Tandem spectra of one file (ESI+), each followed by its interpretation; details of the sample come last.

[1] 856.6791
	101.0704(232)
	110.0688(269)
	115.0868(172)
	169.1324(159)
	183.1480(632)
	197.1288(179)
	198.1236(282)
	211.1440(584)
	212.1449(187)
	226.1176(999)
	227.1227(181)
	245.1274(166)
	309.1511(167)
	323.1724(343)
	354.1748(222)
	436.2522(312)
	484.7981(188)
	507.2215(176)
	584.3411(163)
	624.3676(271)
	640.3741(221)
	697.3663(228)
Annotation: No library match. No confident formula. Small ions: 115.0868 C5H11N2O+, 101.0704 C4H9N2O+. Retention time: 5.2 min.

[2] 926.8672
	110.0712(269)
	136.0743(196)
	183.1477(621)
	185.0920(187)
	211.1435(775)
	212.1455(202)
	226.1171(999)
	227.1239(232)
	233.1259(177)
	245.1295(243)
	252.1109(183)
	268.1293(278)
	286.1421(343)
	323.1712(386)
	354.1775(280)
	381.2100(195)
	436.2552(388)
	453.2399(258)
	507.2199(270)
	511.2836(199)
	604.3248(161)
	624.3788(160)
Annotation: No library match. No confident formula. Small ions: 110.0712 C5H8N3+. Commonly read as 110.0712 (histidine immonium), though other structures fit. Retention time: 5.2 min.

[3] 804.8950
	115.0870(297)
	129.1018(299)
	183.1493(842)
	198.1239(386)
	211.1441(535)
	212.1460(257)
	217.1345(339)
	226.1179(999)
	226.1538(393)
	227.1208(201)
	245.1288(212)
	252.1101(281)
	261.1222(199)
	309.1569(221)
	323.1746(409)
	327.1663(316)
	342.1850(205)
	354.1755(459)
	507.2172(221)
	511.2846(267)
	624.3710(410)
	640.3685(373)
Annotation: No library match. No confident formula. Small ions: 115.0870 C5H11N2O+. Retention time: 5.1 min.

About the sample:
Source: Homo sapiens
Mass spectrometer: maXis
This injection: clinical group: healthy; method: positive ESI, C18 RP-UPLC, maXis Impact, 5 uL injection; extract: methanol-water (4:1); material: breast milk
